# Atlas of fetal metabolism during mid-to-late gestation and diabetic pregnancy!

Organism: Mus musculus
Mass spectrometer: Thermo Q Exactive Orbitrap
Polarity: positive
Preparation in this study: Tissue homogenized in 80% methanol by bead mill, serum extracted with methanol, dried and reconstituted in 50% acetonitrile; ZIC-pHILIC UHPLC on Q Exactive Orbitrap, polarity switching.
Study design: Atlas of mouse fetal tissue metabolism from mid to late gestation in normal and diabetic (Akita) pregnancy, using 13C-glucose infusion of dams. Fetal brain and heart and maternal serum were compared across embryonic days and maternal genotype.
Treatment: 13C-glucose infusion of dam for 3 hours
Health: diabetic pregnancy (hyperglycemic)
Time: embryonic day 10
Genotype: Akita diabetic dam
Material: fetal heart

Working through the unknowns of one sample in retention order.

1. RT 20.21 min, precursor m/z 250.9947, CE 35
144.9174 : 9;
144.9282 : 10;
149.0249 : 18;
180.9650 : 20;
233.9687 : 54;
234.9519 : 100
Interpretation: Reads as inorganic or metal-containing ion.

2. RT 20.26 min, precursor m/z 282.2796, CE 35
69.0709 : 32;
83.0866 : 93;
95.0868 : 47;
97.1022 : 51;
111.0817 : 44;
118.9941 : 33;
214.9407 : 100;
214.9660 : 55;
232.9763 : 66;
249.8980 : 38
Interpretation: Best ion formula, uncertain: C18H36NO+.

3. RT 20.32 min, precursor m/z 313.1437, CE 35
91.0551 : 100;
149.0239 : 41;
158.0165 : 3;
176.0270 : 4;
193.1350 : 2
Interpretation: Likely Benzyl butyl phthalate, CCCCOC(=O)c1ccccc1C(=O)OCc1ccccc1 or a close isomer (C19H20O4, [M+H]+). Class: Benzene and substituted derivatives.
Peak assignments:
- 149.0239 C8H5O3+ (loss of C11H16O)
- 91.0551 C7H7+
Chance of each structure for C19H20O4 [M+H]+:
- Benzyl butyl phthalate, CCCCOC(=O)c1ccccc1C(=O)OCc1ccccc1 0.86
- something else 0.14

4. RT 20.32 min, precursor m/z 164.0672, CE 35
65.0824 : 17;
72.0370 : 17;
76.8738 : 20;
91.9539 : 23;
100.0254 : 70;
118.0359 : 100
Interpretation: Probably not a sample metabolite as such: magnesium adduct ion, MgC6H10N3O+. This scan alone may not settle the call.

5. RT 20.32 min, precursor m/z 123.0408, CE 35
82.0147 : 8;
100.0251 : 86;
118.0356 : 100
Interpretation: Probably not a sample metabolite as such: magnesium adduct ion, MgC4H7N2O+.

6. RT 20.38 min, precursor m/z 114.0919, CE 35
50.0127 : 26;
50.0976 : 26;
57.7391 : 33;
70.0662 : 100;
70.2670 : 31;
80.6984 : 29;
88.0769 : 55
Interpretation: The ion is C6H12NO+.
Peak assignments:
- 88.0769 C4H10NO+ (loss of C2H2)
- 70.0662 C4H8N+ (loss of C2H4O)
Chance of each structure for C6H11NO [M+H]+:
- 2,4,5-trimethyl-2,5-dihydro-1,3-oxazole, CC1=NC(C)OC1C 0.14
- something else 0.86

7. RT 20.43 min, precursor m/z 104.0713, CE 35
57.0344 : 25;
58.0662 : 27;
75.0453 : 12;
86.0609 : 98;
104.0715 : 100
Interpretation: [M+H]+ of C4H9NO2; best candidate, uncertain: 3-aminoisobutanoic acid, CC(CN)C(=O)O.
Peak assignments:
- 104.0715 precursor
- 86.0609 C4H8NO+ (loss of H2O)
- 75.0453 C3H7O2+ (loss of CH3N)
- 58.0662 C3H8N+ (loss of CH2O2)
- 57.0344 C3H5O+ (loss of CH5NO)
Chance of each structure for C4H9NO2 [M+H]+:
- 3-aminoisobutanoic acid, CC(CN)C(=O)O 0.62
- something else 0.38

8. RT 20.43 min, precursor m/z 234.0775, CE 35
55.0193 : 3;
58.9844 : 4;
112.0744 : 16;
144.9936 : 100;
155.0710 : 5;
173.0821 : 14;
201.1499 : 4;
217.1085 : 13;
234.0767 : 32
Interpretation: [M+Na]+ of C7H17NO4S; best candidate, uncertain: C[N+](C)(CCO)CCCS(=O)(=O)[O-]. Class: Organic sulfonic acids and derivatives.
Peak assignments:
- 234.0767 precursor
- 144.9936 C3H6NaO3S+ (loss of C4H11NO)
- 112.0744 C4H11NNaO+ (loss of C3H6O3S)
Chance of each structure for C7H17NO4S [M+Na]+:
- C[N+](C)(CCO)CCCS(=O)(=O)[O-] 0.59
- something else 0.41

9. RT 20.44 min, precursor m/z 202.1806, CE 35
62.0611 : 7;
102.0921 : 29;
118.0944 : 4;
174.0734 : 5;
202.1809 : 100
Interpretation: [M+H]+ of C11H23NO2, probably 4-Hydroxy-1-(2-hydroxyethyl)-2,2,6,6-tetramethylpiperidine, CC1(C)CC(O)CC(C)(C)N1CCO. The spectrum may be mixed.
Peak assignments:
- 202.1809 precursor
- 102.0921 C5H12NO+ (loss of C6H12O)
- 62.0611 C2H8NO+ (loss of C9H16O)
Chance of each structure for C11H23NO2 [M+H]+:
- 4-Hydroxy-1-(2-hydroxyethyl)-2,2,6,6-tetramethylpiperidine, CC1(C)CC(O)CC(C)(C)N1CCO 0.77
- something else 0.23

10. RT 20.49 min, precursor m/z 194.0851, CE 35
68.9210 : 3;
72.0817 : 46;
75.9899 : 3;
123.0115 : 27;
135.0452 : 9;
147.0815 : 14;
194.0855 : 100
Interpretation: Best ion formula, uncertain: C7H16NO3S+.
Peak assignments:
- 194.0855 precursor
- 123.0115 C3H7O3S+ (loss of C4H9N)
- 72.0817 C4H10N+ (loss of C3H6O3S)

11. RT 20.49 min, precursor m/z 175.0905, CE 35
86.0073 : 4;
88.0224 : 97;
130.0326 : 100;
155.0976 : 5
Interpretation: [M+H]+ of C7H14N2OS; best candidate, uncertain: N,N-dimethylmorpholine-4-carbothioamide, CN(C)C(=S)N1CCOCC1.
Peak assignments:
- 130.0326 C5H8NOS+ (loss of C2H7N)
- 88.0224 C3H6NS+ (loss of C4H9NO)
- 86.0073 C3H4NS+ (loss of C4H11NO)
Chance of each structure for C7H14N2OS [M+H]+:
- N,N-dimethylmorpholine-4-carbothioamide, CN(C)C(=S)N1CCOCC1 0.59
- something else 0.41

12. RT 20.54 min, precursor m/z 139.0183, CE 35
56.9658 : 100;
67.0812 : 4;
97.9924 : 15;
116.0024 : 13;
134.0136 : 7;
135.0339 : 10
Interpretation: Probably not a sample metabolite as such: calcium adduct ion, CaC4H7N2O+. This scan alone may not settle the call.

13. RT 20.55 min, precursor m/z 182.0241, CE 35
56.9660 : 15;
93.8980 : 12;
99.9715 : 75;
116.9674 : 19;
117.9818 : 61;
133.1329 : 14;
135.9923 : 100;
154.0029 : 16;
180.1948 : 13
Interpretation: Reads as inorganic or metal-containing ion.

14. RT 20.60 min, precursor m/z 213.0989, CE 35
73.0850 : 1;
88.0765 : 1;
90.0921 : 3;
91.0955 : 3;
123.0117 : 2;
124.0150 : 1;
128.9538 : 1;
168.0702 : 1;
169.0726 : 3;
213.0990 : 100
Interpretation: The ion is C7H18NO4S+. What was isolated is the M+1 isotope of that ion.

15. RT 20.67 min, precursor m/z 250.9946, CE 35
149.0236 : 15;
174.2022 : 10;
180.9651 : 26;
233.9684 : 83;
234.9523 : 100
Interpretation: Reads as inorganic or metal-containing ion.

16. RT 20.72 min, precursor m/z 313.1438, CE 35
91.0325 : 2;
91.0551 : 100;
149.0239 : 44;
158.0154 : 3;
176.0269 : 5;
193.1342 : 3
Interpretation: Likely Benzyl butyl phthalate, CCCCOC(=O)c1ccccc1C(=O)OCc1ccccc1 or a close isomer (C19H20O4, [M+H]+). Class: Benzene and substituted derivatives.
Peak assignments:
- 149.0239 C8H5O3+ (loss of C11H16O)
- 91.0551 C7H7+
Chance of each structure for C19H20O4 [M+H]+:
- Benzyl butyl phthalate, CCCCOC(=O)c1ccccc1C(=O)OCc1ccccc1 0.86
- something else 0.14

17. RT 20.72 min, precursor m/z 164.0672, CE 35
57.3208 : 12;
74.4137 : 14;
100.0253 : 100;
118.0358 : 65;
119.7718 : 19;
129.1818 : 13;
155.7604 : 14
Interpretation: Probably not a sample metabolite as such: magnesium adduct ion, MgC6H10N3O+. This scan alone may not settle the call.

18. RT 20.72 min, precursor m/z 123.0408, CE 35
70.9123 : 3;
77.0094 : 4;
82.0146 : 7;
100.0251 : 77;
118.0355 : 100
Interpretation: Probably not a sample metabolite as such: magnesium adduct ion, MgC4H7N2O+.

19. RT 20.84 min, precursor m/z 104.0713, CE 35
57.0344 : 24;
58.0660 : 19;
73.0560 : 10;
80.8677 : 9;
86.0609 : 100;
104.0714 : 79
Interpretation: [M+H]+ of C4H9NO2; best candidate, uncertain: 3-aminoisobutanoic acid, CC(CN)C(=O)O.
Peak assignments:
- 104.0714 precursor
- 86.0609 C4H8NO+ (loss of H2O)
- 58.0660 C3H8N+ (loss of CH2O2)
- 57.0344 C3H5O+ (loss of CH5NO)
Chance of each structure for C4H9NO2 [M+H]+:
- 3-aminoisobutanoic acid, CC(CN)C(=O)O 0.62
- something else 0.38

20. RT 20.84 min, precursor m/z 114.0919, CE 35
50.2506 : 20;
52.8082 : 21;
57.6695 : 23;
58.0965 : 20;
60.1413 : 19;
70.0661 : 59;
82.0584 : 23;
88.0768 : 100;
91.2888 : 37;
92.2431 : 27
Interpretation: The ion is C6H12NO+. Much of the strong signal is not assigned to this ion.

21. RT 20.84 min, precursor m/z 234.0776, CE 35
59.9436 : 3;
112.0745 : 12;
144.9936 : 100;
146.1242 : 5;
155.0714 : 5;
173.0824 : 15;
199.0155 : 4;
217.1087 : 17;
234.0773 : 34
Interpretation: [M+Na]+ of C7H17NO4S; best candidate, uncertain: C[N+](C)(CCO)CCCS(=O)(=O)[O-]. Class: Organic sulfonic acids and derivatives.
Peak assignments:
- 234.0773 precursor
- 144.9936 C3H6NaO3S+ (loss of C4H11NO)
- 112.0745 C4H11NNaO+ (loss of C3H6O3S)
Chance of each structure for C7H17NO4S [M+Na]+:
- C[N+](C)(CCO)CCCS(=O)(=O)[O-] 0.59
- something else 0.41

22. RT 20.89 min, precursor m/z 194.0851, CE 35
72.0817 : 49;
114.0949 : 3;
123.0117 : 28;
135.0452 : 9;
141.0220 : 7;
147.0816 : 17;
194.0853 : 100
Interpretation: Best ion formula, uncertain: C7H16NO3S+.
Peak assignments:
- 194.0853 precursor
- 123.0117 C3H7O3S+ (loss of C4H9N)
- 72.0817 C4H10N+ (loss of C3H6O3S)

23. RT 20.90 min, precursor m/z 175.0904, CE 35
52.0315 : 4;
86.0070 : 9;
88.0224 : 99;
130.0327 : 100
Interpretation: [M+H]+ of C7H14N2OS; best candidate, uncertain: N,N-dimethylmorpholine-4-carbothioamide, CN(C)C(=S)N1CCOCC1.
Peak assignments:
- 130.0327 C5H8NOS+ (loss of C2H7N)
- 88.0224 C3H6NS+ (loss of C4H9NO)
- 86.0070 C3H4NS+ (loss of C4H11NO)
Chance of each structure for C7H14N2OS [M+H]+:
- N,N-dimethylmorpholine-4-carbothioamide, CN(C)C(=S)N1CCOCC1 0.59
- something else 0.41

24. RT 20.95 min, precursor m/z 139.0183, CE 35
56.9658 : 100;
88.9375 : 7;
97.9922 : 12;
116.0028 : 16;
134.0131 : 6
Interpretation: Probably not a sample metabolite as such: calcium adduct ion, CaC4H7N2O+. This scan alone may not settle the call.

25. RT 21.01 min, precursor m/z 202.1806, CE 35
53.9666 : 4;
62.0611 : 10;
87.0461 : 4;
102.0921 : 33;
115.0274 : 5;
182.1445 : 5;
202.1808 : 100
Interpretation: [M+H]+ of C11H23NO2, probably 4-Hydroxy-1-(2-hydroxyethyl)-2,2,6,6-tetramethylpiperidine, CC1(C)CC(O)CC(C)(C)N1CCO. The spectrum may be mixed.
Peak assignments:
- 202.1808 precursor
- 102.0921 C5H12NO+ (loss of C6H12O)
- 62.0611 C2H8NO+ (loss of C9H16O)
Chance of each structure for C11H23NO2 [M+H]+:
- 4-Hydroxy-1-(2-hydroxyethyl)-2,2,6,6-tetramethylpiperidine, CC1(C)CC(O)CC(C)(C)N1CCO 0.75
- something else 0.25

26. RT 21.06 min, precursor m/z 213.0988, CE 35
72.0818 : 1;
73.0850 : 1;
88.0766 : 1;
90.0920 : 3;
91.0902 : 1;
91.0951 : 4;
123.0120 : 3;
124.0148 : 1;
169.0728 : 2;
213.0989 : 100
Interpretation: The ion is C7H18NO4S+. What was isolated is the M+1 isotope of that ion.

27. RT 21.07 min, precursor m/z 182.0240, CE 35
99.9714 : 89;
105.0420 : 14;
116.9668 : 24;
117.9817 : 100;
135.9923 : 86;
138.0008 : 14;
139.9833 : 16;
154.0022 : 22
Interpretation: Reads as inorganic or metal-containing ion.

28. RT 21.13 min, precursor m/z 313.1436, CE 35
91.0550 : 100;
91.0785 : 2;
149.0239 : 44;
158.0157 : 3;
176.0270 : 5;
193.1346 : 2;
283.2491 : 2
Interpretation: Likely Benzyl butyl phthalate, CCCCOC(=O)c1ccccc1C(=O)OCc1ccccc1 or a close isomer (C19H20O4, [M+H]+). Class: Benzene and substituted derivatives.
Peak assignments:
- 149.0239 C8H5O3+ (loss of C11H16O)
- 91.0550 C7H7+
Chance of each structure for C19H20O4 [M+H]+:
- Benzyl butyl phthalate, CCCCOC(=O)c1ccccc1C(=O)OCc1ccccc1 0.86
- something else 0.14

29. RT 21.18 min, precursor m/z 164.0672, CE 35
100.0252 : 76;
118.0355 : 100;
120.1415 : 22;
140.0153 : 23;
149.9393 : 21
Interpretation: Probably not a sample metabolite as such: magnesium adduct ion, MgC6H10N3O+. This scan alone may not settle the call.

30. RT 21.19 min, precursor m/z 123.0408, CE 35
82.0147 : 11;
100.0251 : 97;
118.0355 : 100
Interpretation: Probably not a sample metabolite as such: magnesium adduct ion, MgC4H7N2O+.
